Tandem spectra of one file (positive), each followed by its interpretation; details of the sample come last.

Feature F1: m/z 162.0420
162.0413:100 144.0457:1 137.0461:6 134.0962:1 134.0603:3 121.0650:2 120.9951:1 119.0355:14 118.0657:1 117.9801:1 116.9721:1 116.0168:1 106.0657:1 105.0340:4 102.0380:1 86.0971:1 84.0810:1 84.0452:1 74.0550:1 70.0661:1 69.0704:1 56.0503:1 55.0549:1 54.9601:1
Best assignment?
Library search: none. No formula scored well. Precursor loses HNCO to 119.0355. Fragments with one fitting formula: 119.0355 C5H3N4+, 84.0452 C4H6NO+. tR 335 s.

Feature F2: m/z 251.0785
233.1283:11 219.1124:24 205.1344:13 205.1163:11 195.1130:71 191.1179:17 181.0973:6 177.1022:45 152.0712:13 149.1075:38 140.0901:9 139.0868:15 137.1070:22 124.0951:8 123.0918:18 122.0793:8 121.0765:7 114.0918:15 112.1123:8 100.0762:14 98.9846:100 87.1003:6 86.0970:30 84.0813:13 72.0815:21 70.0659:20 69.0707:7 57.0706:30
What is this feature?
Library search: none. No formula scored well. Fragments with one fitting formula: 152.0712 C8H10NO2+, 139.0868 C7H11N2O+, 123.0918 C7H11N2+, 121.0765 C7H9N2+, 114.0918 C6H12NO+, 112.1123 C7H14N+, 100.0762 C5H10NO+, 86.0970 C5H12N+, 84.0813 C5H10N+, 72.0815 C4H10N+, 70.0659 C4H8N+, 69.0707 C5H9+, 57.0706 C4H9+. tR 330 s.

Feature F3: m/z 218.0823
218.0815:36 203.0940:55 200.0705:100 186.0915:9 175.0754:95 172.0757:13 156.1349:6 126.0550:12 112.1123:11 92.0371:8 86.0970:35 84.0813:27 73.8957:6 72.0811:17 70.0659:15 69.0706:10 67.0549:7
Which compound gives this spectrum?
Ion C12H12NO3+, likely [M+H]+ of C12H11NO3; structure open. (p = 0.73). tR 340 s.
Peak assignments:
- 67.0549 = C5H7+
- 70.0659 = C4H8N+
- 126.0550 = C6H8NO2+
- 172.0757 = C11H10NO+
- 175.0754 = C11H11O2+
- 200.0705 = C12H10NO2+
- 218.0815 = precursor

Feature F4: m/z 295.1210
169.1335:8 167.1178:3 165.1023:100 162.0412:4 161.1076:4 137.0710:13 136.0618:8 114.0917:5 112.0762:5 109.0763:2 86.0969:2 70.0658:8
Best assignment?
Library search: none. Formula candidates: C14H20N2O3P+ (score 0.19, explains 79%). Fragments with one fitting formula: 137.0710 C7H9N2O+, 70.0658 C4H8N+. tR 331 s.

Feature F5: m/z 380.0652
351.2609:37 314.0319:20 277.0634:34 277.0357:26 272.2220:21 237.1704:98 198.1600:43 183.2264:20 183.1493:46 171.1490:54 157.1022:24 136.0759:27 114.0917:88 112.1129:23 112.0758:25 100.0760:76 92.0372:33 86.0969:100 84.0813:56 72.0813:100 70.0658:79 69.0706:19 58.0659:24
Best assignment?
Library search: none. No formula scored well. Fragments with one fitting formula: 157.1022 C12H13+, 136.0759 C8H10NO+, 114.0917 C6H12NO+, 112.1129 C7H14N+, 112.0758 C6H10NO+, 100.0760 C5H10NO+, 86.0969 C5H12N+, 84.0813 C5H10N+, 72.0813 C4H10N+, 70.0658 C4H8N+, 69.0706 C5H9+, 58.0659 C3H8N+. tR 332 s.

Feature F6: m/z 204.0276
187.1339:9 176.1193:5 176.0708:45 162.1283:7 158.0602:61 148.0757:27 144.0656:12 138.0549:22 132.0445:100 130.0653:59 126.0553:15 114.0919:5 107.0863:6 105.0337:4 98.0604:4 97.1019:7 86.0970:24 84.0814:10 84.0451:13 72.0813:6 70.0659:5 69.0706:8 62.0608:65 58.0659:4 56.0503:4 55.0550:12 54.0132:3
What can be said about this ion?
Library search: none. No formula scored well. Fragments with one fitting formula: 84.0451 C4H6NO+, 62.0608 C2H8NO+. tR 340 s.

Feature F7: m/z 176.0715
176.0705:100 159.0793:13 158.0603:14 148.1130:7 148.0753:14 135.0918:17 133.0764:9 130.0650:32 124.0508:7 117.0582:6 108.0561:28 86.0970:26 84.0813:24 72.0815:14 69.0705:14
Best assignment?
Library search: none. No formula scored well. Precursor loses H2O to 158.0603. Fragments with one fitting formula: 130.0650 C9H8N+, 108.0561 C5H6N3+. tR 335 s.

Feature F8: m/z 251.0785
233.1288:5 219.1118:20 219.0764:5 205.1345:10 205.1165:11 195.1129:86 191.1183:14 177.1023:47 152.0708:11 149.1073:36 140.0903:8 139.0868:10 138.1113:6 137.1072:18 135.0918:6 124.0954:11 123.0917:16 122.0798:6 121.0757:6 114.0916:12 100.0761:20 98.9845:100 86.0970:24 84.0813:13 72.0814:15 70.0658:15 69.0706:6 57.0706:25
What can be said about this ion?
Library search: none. No formula scored well. Fragments with one fitting formula: 152.0708 C8H10NO2+, 139.0868 C7H11N2O+, 137.1072 C8H13N2+, 123.0917 C7H11N2+, 114.0916 C6H12NO+, 100.0761 C5H10NO+, 86.0970 C5H12N+, 84.0813 C5H10N+, 72.0814 C4H10N+, 70.0658 C4H8N+, 69.0706 C5H9+, 57.0706 C4H9+. tR 330 s.

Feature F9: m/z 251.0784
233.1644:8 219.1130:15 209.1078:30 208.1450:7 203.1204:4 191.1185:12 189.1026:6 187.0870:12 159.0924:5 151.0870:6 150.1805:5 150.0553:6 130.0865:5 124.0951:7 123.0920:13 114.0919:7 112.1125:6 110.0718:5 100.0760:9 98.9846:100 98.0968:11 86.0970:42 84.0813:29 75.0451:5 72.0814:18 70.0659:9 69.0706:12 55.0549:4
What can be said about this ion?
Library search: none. No formula scored well. Fragments with one fitting formula: 151.0870 C8H11N2O+, 123.0920 C7H11N2+, 114.0919 C6H12NO+, 112.1125 C7H14N+, 110.0718 C5H8N3+, 100.0760 C5H10NO+, 98.0968 C6H12N+, 86.0970 C5H12N+, 84.0813 C5H10N+, 72.0814 C4H10N+, 70.0659 C4H8N+, 69.0706 C5H9+. tR 341 s.

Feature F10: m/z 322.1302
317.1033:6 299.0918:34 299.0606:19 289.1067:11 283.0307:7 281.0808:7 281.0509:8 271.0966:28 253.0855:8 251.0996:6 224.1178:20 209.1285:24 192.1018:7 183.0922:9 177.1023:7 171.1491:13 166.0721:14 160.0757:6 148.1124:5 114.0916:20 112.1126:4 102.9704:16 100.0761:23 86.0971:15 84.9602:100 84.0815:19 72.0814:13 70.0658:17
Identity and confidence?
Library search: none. No formula scored well. Fragments with one fitting formula: 148.1124 C10H14N+, 114.0916 C6H12NO+, 100.0761 C5H10NO+, 86.0971 C5H12N+, 84.0815 C5H10N+, 72.0814 C4H10N+, 70.0658 C4H8N+. tR 331 s.

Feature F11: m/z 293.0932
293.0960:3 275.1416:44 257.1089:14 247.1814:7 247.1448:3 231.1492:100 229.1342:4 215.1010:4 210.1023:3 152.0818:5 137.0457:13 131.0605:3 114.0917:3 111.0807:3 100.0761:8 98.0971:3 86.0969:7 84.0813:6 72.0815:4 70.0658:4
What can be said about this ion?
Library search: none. No formula scored well. Fragments with one fitting formula: 152.0818 C7H10N3O+, 100.0761 C5H10NO+, 86.0969 C5H12N+, 84.0813 C5H10N+. tR 331 s.

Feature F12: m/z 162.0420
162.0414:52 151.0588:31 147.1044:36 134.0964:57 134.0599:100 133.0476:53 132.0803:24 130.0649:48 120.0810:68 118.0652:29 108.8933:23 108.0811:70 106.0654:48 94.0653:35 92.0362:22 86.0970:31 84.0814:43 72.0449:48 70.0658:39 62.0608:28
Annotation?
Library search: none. No formula scored well. Fragments with one fitting formula: 72.0449 C3H6NO+, 70.0658 C4H8N+. tR 340 s.

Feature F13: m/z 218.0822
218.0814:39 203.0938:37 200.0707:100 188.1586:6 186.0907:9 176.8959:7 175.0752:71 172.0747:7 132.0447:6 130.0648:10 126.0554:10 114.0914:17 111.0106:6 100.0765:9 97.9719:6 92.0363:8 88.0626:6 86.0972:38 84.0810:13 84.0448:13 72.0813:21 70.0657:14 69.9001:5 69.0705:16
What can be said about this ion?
Ion C12H12NO3+, likely [M+H]+ of C12H11NO3; structure open. (p = 0.71). tR 340 s.
Peak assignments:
- 70.0657 = C4H8N+
- 84.0448 = C4H6NO+
- 126.0554 = C6H8NO2+
- 130.0648 = C9H8N+
- 132.0447 = C8H6NO+
- 175.0752 = C11H11O2+
- 200.0707 = C12H10NO2+
- 218.0814 = precursor

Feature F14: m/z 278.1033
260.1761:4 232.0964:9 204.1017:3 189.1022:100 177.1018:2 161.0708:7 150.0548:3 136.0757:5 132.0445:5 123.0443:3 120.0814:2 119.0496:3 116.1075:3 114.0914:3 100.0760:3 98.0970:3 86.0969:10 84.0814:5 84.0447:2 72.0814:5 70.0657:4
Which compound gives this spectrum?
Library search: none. No formula scored well. Fragments with one fitting formula: 84.0814 C5H10N+, 72.0814 C4H10N+. tR 330 s.

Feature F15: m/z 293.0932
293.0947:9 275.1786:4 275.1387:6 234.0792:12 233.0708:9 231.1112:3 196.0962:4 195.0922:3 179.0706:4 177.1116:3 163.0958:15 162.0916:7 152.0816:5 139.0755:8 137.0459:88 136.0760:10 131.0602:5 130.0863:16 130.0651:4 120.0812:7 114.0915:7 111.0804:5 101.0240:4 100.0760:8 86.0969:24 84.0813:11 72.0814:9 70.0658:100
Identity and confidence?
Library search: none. No formula scored well. Fragments with one fitting formula: 137.0459 C5H5N4O+, 136.0760 C8H10NO+, 130.0863 C6H12NO2+, 114.0915 C6H12NO+, 100.0760 C5H10NO+, 86.0969 C5H12N+, 84.0813 C5H10N+, 72.0814 C4H10N+, 70.0658 C4H8N+. tR 337 s.

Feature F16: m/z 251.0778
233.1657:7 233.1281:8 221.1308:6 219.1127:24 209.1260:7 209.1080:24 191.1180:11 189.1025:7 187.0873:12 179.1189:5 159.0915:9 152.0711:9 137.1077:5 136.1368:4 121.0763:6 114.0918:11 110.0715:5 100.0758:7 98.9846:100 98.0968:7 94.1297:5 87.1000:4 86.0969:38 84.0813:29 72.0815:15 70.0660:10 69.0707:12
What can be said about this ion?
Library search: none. No formula scored well. Fragments with one fitting formula: 152.0711 C8H10NO2+, 137.1077 C8H13N2+, 121.0763 C7H9N2+, 114.0918 C6H12NO+, 110.0715 C5H8N3+, 100.0758 C5H10NO+, 98.0968 C6H12N+, 86.0969 C5H12N+, 84.0813 C5H10N+. tR 341 s.

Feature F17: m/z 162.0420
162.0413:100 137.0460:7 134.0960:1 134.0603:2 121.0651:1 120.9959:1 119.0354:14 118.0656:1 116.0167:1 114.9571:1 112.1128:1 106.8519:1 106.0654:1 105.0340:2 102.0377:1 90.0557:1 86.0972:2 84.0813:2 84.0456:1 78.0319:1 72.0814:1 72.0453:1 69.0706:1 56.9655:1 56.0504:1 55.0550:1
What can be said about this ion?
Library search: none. No formula scored well. Precursor loses HNCO to 119.0354. Fragments with one fitting formula: 119.0354 C5H3N4+, 90.0557 C3H8NO2+, 55.0550 C4H7+. tR 335 s.

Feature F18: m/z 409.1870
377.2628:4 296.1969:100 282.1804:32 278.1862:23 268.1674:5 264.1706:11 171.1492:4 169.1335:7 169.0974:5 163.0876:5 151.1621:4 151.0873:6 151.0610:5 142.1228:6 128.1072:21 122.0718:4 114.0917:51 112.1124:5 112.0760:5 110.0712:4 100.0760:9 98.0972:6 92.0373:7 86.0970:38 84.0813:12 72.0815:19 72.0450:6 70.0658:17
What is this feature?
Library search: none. No formula scored well. Fragments with one fitting formula: 151.0873 C8H11N2O+, 142.1228 C8H16NO+, 128.1072 C7H14NO+, 114.0917 C6H12NO+, 112.1124 C7H14N+, 100.0760 C5H10NO+, 98.0972 C6H12N+, 86.0970 C5H12N+, 84.0813 C5H10N+, 72.0815 C4H10N+, 72.0450 C3H6NO+, 70.0658 C4H8N+. tR 338 s.

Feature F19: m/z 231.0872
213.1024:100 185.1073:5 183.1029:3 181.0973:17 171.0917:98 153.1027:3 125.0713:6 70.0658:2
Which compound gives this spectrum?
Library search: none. No formula scored well. Fragments with one fitting formula: 125.0713 C6H9N2O+. tR 340 s.

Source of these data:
Organism or sample type: Caenorhabditis elegans
Acquired on: Q Exactive HF
Genotype: wild type (N2)
Method: MS2 acquisition: prm
Material: spent medium (exo-metabolome)
Title: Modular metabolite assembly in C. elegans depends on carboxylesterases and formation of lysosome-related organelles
